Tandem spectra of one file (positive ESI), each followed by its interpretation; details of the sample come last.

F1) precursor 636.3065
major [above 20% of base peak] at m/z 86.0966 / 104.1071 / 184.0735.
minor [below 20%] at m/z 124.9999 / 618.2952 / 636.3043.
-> By mass alone: 104.1071 C5H14NO+, 86.0966 C5H12N+. It comes off at 8.2 min.

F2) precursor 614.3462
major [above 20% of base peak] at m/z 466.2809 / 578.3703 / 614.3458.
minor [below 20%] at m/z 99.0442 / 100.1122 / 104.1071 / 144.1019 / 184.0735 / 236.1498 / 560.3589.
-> Mass differences fit HCl to 578.3703. By mass alone: 144.1019 C7H14NO2+, 104.1071 C5H14NO+, 100.1122 C6H14N+, 99.0442 C5H7O2+. It comes off at 8.3 min.

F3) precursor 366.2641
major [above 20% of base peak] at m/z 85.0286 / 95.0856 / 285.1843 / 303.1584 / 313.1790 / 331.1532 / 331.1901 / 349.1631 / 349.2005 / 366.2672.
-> By mass alone: 95.0856 C7H11+, 85.0286 C4H5O2+. It comes off at 8.2 min.

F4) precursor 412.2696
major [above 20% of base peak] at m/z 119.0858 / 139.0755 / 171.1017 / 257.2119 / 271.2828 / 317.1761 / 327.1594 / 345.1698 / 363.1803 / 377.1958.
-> Ion formula probably C22H38NO6+. Estimated probability 0.59. It comes off at 8.6 min.
Peaks:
317.1761 C19H25O4+ (C3H13NO2 lost)
257.2119 C15H29O3+
171.1017 C9H15O3+
139.0755 C8H11O2+
119.0858 C9H11+

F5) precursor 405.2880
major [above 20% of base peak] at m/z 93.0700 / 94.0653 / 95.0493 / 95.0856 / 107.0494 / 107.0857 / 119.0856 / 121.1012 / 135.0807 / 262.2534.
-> By mass alone: 135.0807 C9H11O+, 119.0856 C9H11+, 107.0857 C8H11+, 107.0494 C7H7O+, 95.0856 C7H11+, 95.0493 C6H7O+, 94.0653 C6H8N+, 93.0700 C7H9+. It comes off at 8.1 min.

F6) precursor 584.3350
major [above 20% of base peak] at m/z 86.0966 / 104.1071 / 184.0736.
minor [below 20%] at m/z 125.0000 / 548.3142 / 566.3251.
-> Tentatively the lipid LPC 22:6;O (C30H50NO8P, [M+H]+). Estimated probability 0.58. It comes off at 8.7 min.
Peaks:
566.3251 C30H49NO7P+ (H2O lost)
548.3142 C30H47NO6P+ (2 H2O lost)
184.0736 C5H15NO4P+
125.0000 C2H6O4P+
104.1071 C5H14NO+
86.0966 C5H12N+

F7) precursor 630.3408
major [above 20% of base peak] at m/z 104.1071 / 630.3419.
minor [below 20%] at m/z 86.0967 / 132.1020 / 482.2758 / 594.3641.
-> By mass alone: 132.1020 C6H14NO2+, 104.1071 C5H14NO+. It comes off at 8.3 min.

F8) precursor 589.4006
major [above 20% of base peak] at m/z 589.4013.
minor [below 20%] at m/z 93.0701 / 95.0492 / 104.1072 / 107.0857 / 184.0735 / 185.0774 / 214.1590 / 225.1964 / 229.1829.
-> By mass alone: 107.0857 C8H11+, 104.1072 C5H14NO+, 95.0492 C6H7O+, 93.0701 C7H9+. It comes off at 8.5 min.

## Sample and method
Source given for the study: Ocean Environmental Samples
Mass spectrometer: Q Exactive
Method: Q Exactive
Data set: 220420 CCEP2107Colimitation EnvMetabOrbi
